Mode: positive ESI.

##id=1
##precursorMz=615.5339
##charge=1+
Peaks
	91.054 / 8 (C7H7+)
	93.069 / 21 (C7H9+)
	95.085 / 34 (C7H11+)
	97.064 / 4 (C6H9O+)
	97.101 / 11 (C7H13+)
	105.069 / 5 (C8H9+)
	107.085 / 16 (C8H11+)
	109.101 / 24 (C8H13+)
	111.117 / 6 (C8H15+)
	117.070 / 3
	119.085 / 6 (C9H11+)
	121.101 / 19 (C9H13+)
	123.117 / 13 (C9H15+)
	131.085 / 6 (C10H11+)
	133.101 / 5 (C10H13+)
	135.117 / 14 (C10H15+)
	137.132 / 6 (C10H17+)
	145.101 / 5 (C11H13+)
	149.132 / 3
	159.117 / 6 (C12H15+)
	173.132 / 5 (C13H17+)
	191.179 / 15 (C14H23+)
	257.226 / 12 (C19H29+)
	267.268 / 5 (C18H35O+)
	327.289 / 17 (C20H39O3+)
	341.304 / 100 (C21H41O3+)
	395.314 / 9 (C24H43O4+)
	615.534 / 51 (C40H71O4+ (precursor))
ID: Ion formula probably C40H71O4+. Likely class: Glycerolipids. It comes off at 49.5 min.

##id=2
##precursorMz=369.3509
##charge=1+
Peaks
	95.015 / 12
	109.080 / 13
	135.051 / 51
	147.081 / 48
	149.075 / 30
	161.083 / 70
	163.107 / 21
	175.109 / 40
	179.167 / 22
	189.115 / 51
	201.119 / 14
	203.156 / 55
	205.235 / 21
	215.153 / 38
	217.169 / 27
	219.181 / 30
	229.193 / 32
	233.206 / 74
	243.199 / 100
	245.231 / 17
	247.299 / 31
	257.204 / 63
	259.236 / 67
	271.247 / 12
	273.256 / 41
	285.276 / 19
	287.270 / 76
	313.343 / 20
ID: The ion is C27H45+. This scan alone may not settle the call. Some main peaks are unassigned, so the spectrum may be mixed. It comes off at 50.9 min.

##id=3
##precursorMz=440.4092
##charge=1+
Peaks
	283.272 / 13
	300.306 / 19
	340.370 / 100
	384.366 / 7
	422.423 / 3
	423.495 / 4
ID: The ion is C27H54NO3+. This scan alone may not settle the call. It comes off at 42.3 min.

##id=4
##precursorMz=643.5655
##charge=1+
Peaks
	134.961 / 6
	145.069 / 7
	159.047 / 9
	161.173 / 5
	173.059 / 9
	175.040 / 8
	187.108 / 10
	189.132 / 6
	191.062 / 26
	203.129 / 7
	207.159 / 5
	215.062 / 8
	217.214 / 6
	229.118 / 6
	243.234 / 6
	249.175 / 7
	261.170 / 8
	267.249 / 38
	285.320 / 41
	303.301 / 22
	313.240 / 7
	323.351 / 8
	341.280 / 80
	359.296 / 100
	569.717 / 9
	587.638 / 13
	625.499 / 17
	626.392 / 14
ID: Ion formula probably C42H75O4+. Some main peaks are unassigned, so the spectrum may be mixed. It comes off at 52.2 min.

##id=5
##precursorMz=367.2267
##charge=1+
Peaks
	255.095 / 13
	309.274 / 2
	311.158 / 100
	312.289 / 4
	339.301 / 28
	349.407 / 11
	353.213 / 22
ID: The ion is C24H31O3+. This scan alone may not settle the call. Some main peaks are unassigned, so the spectrum may be mixed. It comes off at 44.1 min.

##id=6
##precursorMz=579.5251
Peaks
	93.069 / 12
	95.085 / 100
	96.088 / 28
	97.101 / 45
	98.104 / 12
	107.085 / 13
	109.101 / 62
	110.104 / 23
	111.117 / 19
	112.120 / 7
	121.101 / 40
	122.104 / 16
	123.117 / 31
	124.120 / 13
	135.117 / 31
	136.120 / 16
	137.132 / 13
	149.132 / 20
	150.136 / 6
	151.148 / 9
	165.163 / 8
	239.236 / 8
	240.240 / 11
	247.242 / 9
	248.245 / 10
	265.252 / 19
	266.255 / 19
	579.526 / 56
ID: Formula candidates: C39H67N2O+ (score 0.08, explains 67%). Small ions: 165.163 C12H21+, 151.148 C11H19+, 149.132 C11H17+, 137.132 C10H17+, 135.117 C10H15+, 123.117 C9H15+, 121.101 C9H13+, 111.117 C8H15+, 109.101 C8H13+, 107.085 C8H11+, 97.101 C7H13+, 95.085 C7H11+, 93.069 C7H9+. It comes off at 47.1 min.

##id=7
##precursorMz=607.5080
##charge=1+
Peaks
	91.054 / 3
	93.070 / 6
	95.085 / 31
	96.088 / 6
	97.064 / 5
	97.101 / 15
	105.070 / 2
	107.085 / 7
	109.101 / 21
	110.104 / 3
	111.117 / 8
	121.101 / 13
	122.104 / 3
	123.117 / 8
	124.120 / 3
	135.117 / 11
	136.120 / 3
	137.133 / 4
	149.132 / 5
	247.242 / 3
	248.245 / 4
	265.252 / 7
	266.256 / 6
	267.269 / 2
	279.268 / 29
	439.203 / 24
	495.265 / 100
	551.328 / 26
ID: Small ions: 149.132 C11H17+, 135.117 C10H15+, 123.117 C9H15+, 121.101 C9H13+, 111.117 C8H15+, 109.101 C8H13+, 107.085 C8H11+, 97.101 C7H13+, 95.085 C7H11+, 93.070 C7H9+. It comes off at 54.6 min.

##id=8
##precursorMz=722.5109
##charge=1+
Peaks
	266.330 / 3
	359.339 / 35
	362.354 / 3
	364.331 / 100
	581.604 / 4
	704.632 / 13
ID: The ion is C41H73NO7P+. This scan alone may not settle the call. It comes off at 53.0 min.

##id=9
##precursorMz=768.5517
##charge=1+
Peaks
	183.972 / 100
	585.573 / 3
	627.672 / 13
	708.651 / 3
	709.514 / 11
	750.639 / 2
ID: Ion formula probably C43H79NO8P+. Some main peaks are unassigned, so the spectrum may be mixed. It comes off at 51.4 min.

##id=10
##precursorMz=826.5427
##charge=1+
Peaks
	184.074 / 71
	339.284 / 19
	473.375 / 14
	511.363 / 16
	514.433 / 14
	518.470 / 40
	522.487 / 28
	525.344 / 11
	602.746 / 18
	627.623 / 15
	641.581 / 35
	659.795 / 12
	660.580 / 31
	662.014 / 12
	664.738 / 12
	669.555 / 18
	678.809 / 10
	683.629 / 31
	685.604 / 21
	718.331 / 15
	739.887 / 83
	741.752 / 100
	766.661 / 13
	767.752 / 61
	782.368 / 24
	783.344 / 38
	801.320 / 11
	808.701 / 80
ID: Ion formula probably C41H81NO13P+. Some main peaks are unassigned, so the spectrum may be mixed. It comes off at 40.7 min.

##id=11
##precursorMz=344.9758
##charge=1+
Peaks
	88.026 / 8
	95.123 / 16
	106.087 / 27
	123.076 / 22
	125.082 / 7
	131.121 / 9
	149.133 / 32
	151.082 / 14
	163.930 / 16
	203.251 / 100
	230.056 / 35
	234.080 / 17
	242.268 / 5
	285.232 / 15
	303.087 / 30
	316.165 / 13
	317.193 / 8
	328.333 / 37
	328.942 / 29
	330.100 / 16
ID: Small ions: 125.082 C5H9N4+, 106.087 C4H12NO2+. It comes off at 55.0 min.

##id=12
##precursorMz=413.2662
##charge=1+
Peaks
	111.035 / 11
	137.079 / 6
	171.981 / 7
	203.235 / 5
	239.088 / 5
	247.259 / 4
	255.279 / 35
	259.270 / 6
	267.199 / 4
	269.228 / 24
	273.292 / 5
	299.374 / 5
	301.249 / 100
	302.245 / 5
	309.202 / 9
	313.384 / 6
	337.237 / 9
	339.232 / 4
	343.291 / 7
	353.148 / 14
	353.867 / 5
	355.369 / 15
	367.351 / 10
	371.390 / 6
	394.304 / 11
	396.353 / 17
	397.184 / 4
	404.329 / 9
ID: Ion formula probably C24H38NaO4+. It comes off at 41.0 min.

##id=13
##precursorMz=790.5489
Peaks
	603.607 / 12 (C41H79O2+)
	604.703 / 17
	605.611 / 100
ID: A weak lead: SHexCer 36:1;O2, C42H81NO11S, [M+H-H2O]+. It comes off at 49.2 min.

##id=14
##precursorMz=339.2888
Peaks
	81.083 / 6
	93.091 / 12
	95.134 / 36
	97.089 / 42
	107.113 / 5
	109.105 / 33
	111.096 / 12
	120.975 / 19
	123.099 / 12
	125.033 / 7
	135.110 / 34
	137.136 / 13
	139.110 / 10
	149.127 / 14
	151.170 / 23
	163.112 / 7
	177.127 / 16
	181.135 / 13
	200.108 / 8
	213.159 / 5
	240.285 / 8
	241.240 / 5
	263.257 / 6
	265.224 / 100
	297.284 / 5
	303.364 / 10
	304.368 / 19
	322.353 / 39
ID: Ion formula probably C21H39O3+. Some main peaks are unassigned, so the spectrum may be mixed. It comes off at 46.1 min.

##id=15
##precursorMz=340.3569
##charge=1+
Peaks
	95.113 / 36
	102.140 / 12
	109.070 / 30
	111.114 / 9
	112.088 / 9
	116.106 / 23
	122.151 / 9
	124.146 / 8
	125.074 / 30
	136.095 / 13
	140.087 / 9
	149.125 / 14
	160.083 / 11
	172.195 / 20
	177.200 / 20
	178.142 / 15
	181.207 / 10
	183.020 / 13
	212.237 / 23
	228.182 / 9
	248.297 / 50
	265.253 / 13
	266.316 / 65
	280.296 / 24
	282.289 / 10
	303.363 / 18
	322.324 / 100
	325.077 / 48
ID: Ion formula probably C22H46NO+. Some main peaks are unassigned, so the spectrum may be mixed. It comes off at 45.9 min.

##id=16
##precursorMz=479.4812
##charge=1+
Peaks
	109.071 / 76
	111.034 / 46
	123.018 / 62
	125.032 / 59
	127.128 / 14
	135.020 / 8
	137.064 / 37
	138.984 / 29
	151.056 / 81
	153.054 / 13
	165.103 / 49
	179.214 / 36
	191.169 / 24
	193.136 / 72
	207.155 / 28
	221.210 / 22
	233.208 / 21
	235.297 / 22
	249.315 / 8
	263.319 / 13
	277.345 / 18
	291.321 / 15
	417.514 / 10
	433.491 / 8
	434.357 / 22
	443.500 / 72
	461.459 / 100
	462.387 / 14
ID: Small ions: 165.103 C9H13N2O+, 123.018 C5H3N2O2+. It comes off at 46.9 min.

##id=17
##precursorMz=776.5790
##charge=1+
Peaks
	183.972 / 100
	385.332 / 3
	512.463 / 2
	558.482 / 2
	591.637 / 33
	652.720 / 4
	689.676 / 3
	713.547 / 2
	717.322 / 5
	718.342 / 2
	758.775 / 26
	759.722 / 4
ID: Ion formula probably C42H83NO9P+. It comes off at 42.2 min.

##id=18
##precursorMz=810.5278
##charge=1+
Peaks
	91.054 / 5 (C7H7+)
	93.069 / 4 (C7H9+)
	95.085 / 9 (C7H11+)
	97.100 / 3
	105.070 / 5 (C8H9+)
	107.085 / 3
	109.101 / 5 (C8H13+)
	117.069 / 4
	119.085 / 6 (C9H11+)
	121.101 / 5 (C9H13+)
	123.117 / 3
	125.000 / 4
	131.085 / 5 (C10H11+)
	133.101 / 3
	135.117 / 3
	145.101 / 4 (C11H13+)
	146.981 / 4
	147.117 / 2
	184.073 / 100 (C5H15NO4P+)
	185.076 / 6
	201.163 / 3
	203.179 / 4
	207.998 / 10
	267.268 / 3
	339.289 / 18 (C21H39O3+)
	341.304 / 31 (C21H41O3+)
	372.249 / 3
	625.517 / 50
ID: C44H77NO10P+; most likely C44H76NO10P as [M+H]+. No structure assigned. Likely class: Glycerophospholipids. It comes off at 47.1 min.

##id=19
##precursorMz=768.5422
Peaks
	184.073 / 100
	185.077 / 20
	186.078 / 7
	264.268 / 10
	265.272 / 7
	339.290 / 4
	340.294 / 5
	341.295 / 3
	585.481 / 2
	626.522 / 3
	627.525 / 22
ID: Ion formula probably C43H77NO8P+. The selected precursor is its M+2 isotope peak. It comes off at 53.8 min.

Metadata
Source: Homo sapiens
Mass spectrometer: LTQ Orbitrap Velos
Method: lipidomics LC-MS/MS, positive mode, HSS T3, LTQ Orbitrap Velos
Time: 48 h
Treatment: icMERS-CoV infection
Material: primary lung fibroblasts
Data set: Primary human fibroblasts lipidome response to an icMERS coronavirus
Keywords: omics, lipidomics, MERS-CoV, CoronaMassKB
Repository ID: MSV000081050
